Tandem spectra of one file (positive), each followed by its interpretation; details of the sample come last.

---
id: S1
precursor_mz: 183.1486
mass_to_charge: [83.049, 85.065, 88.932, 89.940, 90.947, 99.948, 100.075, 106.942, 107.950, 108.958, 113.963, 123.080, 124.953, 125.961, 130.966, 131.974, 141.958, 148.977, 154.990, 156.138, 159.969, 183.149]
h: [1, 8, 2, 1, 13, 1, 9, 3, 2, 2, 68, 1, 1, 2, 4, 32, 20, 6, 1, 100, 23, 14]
Losses from the precursor: HCN to 156.138. Composition C10H19N2O+; not identified further. This scan alone may not settle the call. Much of the strong signal is not assigned to this ion. Elutes at 2.7 min.

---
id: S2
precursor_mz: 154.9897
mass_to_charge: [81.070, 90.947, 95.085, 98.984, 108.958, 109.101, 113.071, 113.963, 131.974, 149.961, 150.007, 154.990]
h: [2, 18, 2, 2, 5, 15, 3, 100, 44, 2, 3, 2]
Likely inorganic or metal-containing ion. Elutes at 2.5 min.

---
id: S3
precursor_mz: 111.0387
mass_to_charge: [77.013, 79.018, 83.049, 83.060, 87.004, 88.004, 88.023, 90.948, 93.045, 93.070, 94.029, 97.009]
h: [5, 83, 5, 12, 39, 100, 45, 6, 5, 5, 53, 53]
No formula scored well. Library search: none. Elutes at 2.7 min.

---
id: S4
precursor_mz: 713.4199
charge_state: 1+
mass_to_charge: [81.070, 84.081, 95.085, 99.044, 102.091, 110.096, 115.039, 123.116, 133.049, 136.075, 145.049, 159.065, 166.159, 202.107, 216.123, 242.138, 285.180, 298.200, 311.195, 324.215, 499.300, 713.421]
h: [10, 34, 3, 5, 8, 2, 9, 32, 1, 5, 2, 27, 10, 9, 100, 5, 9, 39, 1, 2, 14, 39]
Tentative composition C36H61N2O12+. Elutes at 2.5 min.

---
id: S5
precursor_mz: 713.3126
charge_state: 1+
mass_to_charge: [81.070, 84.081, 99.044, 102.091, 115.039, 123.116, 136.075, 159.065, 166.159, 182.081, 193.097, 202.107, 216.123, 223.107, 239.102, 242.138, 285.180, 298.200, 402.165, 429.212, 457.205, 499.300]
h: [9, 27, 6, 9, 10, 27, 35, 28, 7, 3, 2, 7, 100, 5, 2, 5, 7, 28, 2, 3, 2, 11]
Ion C34H45N6O11+, likely [M+H]+ of C34H44N6O11; structure open. Elutes at 2.4 min.
Possible structures for C34H44N6O11 [M+H]+ (probability): CC(C)CC(NC(=O)C1CCC(=O)N1)C(=O)NC(CO)C(=O)NC(Cc1ccc(O)cc1)C(=O)NCC(=O)NC(Cc1ccc(O)cc1)C(=O)O (in silico): 0.14; CCC(C)C(NC(=O)C1CCC(=O)N1)C(=O)NC(CO)C(=O)NC(Cc1ccc(O)cc1)C(=O)NCC(=O)NC(Cc1ccc(O)cc1)C(=O)O (in silico): 0.04; not listed: 0.82

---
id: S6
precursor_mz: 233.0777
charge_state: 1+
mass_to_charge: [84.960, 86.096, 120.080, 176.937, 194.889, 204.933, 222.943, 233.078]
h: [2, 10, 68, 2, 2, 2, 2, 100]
Fragments with one fitting formula: 86.096 C5H12N+. Possible markers: 86.096 (leucine or isoleucine immonium). Formula candidates: C9H17N2OS2+ 0.12. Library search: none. Elutes at 2.7 min.

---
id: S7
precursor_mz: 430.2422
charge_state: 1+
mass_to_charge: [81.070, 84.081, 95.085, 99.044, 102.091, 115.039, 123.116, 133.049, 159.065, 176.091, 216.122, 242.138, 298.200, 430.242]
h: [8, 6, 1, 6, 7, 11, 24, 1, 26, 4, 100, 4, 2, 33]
Likely COC(=O)CCC(=O)OCCN1C(C)(C)CC(OC(=O)CCC(=O)OC)CC1(C)C (C21H35NO8, [M+H]+). Likely class: Carboxylic acids and derivatives. Elutes at 2.4 min.
Possible structures for C21H35NO8 [M+H]+ (probability): COC(=O)CCC(=O)OCCN1C(C)(C)CC(OC(=O)CCC(=O)OC)CC1(C)C: 0.78; not listed: 0.22

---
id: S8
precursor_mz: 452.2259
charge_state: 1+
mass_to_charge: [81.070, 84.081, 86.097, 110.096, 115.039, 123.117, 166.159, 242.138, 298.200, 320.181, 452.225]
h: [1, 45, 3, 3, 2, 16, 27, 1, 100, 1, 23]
[M+Na]+ of C21H35NO8; best candidate, uncertain: COC(=O)CCC(=O)OCCN1C(C)(C)CC(OC(=O)CCC(=O)OC)CC1(C)C. Elutes at 2.4 min.
Possible structures for C21H35NO8 [M+Na]+ (probability): COC(=O)CCC(=O)OCCN1C(C)(C)CC(OC(=O)CCC(=O)OC)CC1(C)C: 0.52; not listed: 0.48

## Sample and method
Organism: Homo sapiens
Instrument: Q Exactive
Preparation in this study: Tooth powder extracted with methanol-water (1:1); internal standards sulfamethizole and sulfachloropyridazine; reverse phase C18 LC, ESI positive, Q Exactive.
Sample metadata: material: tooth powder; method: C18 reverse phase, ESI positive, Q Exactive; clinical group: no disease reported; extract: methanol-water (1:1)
Dataset: phase2 1000 teeth
Tags: Teeth, Stains
Accession: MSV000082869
